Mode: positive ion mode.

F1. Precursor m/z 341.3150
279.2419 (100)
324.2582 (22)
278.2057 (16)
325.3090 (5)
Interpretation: Ion formula probably C20H41N2O2+. Eluted at 11.3 min.
Peak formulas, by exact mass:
279.2419 C17H31N2O+

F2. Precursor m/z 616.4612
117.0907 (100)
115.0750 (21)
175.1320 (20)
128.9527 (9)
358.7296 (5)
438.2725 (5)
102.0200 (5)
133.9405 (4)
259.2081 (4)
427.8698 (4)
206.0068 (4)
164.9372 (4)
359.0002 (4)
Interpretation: Ion formula probably C30H66NO11+. This spectrum alone may not be enough to confirm it. Eluted at 8.5 min.
Peak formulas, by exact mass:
175.1320 C9H19O3+
117.0907 C6H13O2+
115.0750 C6H11O2+
Candidates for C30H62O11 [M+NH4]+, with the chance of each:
CCCCCCCCCCOCCOCCOCCOCCOCCOCCOCCOCCOCCOCCO 0.22
other 0.78

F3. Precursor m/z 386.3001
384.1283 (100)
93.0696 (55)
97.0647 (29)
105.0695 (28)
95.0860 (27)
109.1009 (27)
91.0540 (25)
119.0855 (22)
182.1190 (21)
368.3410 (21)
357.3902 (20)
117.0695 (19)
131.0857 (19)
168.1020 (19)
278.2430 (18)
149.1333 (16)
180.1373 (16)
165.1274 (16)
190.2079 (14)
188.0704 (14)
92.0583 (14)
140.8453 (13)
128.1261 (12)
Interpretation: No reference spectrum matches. No formula scored well. Small ions: 165.1274 C11H17O+, 131.0857 C10H11+, 119.0855 C9H11+, 117.0695 C9H9+, 109.1009 C8H13+, 105.0695 C8H9+, 97.0647 C6H9O+, 95.0860 C7H11+, 93.0696 C7H9+, 91.0540 C7H7+. Possible markers: 91.0540 (benzyl or tropylium). Eluted at 10.9 min.

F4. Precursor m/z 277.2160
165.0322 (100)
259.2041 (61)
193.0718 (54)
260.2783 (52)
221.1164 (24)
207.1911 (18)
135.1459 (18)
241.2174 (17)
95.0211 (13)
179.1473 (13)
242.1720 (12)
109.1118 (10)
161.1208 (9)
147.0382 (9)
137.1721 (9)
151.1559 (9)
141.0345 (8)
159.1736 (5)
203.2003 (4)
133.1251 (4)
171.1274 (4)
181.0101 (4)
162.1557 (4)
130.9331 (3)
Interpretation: The ion is C18H29O2+. A better scan would help confirm this. Much of the strong signal is not assigned to this ion. Eluted at 8.3 min.

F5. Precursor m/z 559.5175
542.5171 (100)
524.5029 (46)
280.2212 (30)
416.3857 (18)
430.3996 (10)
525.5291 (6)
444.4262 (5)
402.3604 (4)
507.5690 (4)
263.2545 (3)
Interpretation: Ion formula probably C36H67N2O2+. A better scan would help confirm this. Eluted at 12.8 min.
Peak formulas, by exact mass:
542.5171 C36H66N2O+•
524.5029 C36H64N2+•

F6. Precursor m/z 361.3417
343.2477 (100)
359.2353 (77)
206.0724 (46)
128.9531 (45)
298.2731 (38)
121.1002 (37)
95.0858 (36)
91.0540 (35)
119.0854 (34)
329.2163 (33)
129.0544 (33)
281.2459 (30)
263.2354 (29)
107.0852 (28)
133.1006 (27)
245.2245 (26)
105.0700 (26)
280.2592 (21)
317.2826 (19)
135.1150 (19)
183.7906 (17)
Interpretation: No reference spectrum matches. No formula scored well. Small ions: 133.1006 C10H13+, 129.0544 C6H9O3+, 121.1002 C9H13+, 119.0854 C9H11+, 107.0852 C8H11+, 105.0700 C8H9+, 95.0858 C7H11+, 91.0540 C7H7+. Possible markers: 91.0540 (benzyl or tropylium). Eluted at 10.1 min.

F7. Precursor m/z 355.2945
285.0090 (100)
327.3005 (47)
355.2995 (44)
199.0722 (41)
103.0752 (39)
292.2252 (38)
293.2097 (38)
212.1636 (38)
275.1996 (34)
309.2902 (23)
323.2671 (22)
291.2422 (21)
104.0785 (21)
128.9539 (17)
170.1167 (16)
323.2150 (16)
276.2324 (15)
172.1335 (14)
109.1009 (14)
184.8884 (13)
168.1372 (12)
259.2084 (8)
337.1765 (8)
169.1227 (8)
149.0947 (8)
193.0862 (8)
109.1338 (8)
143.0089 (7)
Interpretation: Likely siloxane background ion. Eluted at 8.5 min.

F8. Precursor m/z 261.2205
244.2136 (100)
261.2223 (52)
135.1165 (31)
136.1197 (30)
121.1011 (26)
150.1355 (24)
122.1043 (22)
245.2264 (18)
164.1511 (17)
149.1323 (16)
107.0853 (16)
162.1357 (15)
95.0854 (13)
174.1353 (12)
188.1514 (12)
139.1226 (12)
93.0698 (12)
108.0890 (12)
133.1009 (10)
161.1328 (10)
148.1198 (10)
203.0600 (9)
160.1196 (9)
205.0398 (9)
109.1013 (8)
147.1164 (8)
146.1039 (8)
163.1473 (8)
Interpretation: Ion formula probably C18H29O+. Much of the strong signal is not assigned to this ion. Eluted at 11.8 min.

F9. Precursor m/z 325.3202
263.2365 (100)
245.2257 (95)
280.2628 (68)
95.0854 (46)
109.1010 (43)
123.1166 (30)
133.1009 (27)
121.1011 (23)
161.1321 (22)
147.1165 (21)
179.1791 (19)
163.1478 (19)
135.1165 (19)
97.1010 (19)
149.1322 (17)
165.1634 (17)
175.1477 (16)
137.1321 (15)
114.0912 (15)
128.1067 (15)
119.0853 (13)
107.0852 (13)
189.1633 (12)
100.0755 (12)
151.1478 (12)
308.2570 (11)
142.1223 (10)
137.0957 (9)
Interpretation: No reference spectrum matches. Candidate ion formulas, none certain: C20H41N2O+, score 0.29. Losses from the precursor: C2H7N to 280.2628. Small ions: 165.1634 C12H21+, 151.1478 C11H19+, 137.1321 C10H17+, 123.1166 C9H15+, 121.1011 C9H13+, 119.0853 C9H11+, 114.0912 C6H12NO+, 109.1010 C8H13+, 107.0852 C8H11+, 100.0755 C5H10NO+, 97.1010 C7H13+, 95.0854 C7H11+. Eluted at 12.9 min.

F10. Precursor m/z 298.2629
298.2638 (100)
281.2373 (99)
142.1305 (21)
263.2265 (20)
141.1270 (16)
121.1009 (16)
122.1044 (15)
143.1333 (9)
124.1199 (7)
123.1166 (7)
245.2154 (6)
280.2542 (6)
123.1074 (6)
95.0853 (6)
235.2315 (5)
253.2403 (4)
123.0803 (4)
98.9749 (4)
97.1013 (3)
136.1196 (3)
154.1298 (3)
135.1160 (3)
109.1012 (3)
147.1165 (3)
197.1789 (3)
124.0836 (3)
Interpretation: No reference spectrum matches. No formula scored well. Losses from the precursor: NH3 to 281.2373, H2O + NH3 to 263.2265. Small ions: 95.0853 C7H11+. Eluted at 13.2 min.

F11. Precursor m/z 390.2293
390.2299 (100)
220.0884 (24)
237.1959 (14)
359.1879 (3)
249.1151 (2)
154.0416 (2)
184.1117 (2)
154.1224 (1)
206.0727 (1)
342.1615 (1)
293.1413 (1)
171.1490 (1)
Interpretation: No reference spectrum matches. Candidate ion formulas, none certain: C22H33ClN3O+, score 0.19. Losses from the precursor: CH5N to 359.1879. Small ions: 154.1224 C9H16NO+. Eluted at 9.9 min.

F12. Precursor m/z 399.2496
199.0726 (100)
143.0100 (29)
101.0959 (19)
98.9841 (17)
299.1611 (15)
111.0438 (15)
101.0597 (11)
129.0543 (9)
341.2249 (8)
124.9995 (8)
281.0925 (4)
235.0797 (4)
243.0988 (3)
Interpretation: [M+H]+ of C18H39O7P; probably Tri(butoxyethyl)phosphate, CCCCOCCOP(=O)(OCCOCCCC)OCCOCCCC or a near isomer. Likely class: Organic phosphoric acids and derivatives. Eluted at 10.7 min.
Peak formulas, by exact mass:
299.1611 C12H28O6P+
199.0726 C6H16O5P+
143.0100 C2H8O5P+
129.0543 C6H9O3+
124.9995 C2H6O4P+
111.0438 C6H7O2+
101.0959 C6H13O+
101.0597 C5H9O2+
98.9841 H4O4P+
Candidates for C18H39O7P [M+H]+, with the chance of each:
Tri(butoxyethyl)phosphate, CCCCOCCOP(=O)(OCCOCCCC)OCCOCCCC 0.44
other 0.56

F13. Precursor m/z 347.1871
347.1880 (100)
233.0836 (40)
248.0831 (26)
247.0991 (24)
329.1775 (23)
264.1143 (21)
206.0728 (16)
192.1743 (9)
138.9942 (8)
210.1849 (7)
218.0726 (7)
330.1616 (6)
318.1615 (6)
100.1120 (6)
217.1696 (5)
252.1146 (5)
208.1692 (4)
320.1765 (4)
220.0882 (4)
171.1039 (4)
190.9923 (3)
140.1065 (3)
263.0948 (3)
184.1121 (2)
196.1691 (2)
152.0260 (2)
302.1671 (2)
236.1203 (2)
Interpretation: Likely formula C20H27ClN2O ([M+H]+, ion C20H28ClN2O+). Eluted at 12.9 min.
Peak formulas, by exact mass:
347.1880 precursor
330.1616 C20H25ClNO+
329.1775 C20H26ClN2+
320.1765 C19H27ClNO+
318.1615 C19H25ClNO+
302.1671 C19H25ClN+
264.1143 C15H19ClNO+
263.0948 C14H16ClN2O+
252.1146 C14H19ClNO+
248.0831 C14H15ClNO+
247.0991 C14H16ClN2+
236.1203 C14H19ClN+
233.0836 C13H14ClN2+
220.0882 C13H15ClN+
218.0726 C13H13ClN+
217.1696 C14H21N2+
210.1849 C13H24NO+
208.1692 C13H22NO+
206.0728 C12H13ClN+
196.1691 C12H22NO+
192.1743 C13H22N+
184.1121 C13H14N+
152.0260 C8H7ClN+
140.1065 C8H14NO+
138.9942 C7H4ClO+
100.1120 C6H14N+

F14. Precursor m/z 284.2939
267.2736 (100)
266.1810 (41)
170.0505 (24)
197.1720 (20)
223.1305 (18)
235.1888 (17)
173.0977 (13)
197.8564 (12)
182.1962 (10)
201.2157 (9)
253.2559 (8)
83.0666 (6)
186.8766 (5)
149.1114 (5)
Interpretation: Ion formula probably C18H38NO+. Eluted at 11.0 min.

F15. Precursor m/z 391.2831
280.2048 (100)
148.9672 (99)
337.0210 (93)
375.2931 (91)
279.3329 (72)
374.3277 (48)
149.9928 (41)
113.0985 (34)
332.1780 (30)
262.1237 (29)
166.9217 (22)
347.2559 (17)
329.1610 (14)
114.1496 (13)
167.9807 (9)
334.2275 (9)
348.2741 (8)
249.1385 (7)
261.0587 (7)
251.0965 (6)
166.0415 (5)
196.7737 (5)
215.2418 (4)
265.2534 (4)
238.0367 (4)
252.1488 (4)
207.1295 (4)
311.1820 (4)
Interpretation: Ion formula probably C24H39O4+. Much of the strong signal is not assigned to this ion. Eluted at 10.8 min.

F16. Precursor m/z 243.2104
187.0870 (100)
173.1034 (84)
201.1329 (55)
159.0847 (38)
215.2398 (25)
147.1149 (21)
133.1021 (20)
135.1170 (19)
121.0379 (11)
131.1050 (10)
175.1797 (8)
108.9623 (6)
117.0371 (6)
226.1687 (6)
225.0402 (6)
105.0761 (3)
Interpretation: Ion formula probably C18H27+. May be an in-source fragment. Much of the strong signal is not assigned to this ion. Eluted at 11.7 min.

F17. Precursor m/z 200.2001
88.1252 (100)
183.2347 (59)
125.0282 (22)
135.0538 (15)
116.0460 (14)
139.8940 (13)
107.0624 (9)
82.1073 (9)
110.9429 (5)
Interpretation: The ion is C12H26NO+. Much of the strong signal is not assigned to this ion. Eluted at 12.7 min.

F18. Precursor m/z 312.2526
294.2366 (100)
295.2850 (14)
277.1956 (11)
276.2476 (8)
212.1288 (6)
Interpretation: The ion is C18H34NO3+. A better scan would help confirm this. Much of the strong signal is not assigned to this ion. Eluted at 7.9 min.

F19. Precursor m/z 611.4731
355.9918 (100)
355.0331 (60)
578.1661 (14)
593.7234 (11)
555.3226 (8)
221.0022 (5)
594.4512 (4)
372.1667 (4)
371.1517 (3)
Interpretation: Likely siloxane background ion. A better scan would help confirm this. Eluted at 11.0 min.

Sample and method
Organism or sample type: Mus musculus
Mass spectrometer: LTQ Orbitrap Velos
Time: 4 days
Treatment: mock (PBS)
Material: brain cortex
Method: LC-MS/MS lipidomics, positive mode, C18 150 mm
Strain: C57BL/6J
Extract: MPLEx chloroform/methanol, lipid phase
Project: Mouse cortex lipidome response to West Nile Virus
Tags: omics, lipidomics, WNV
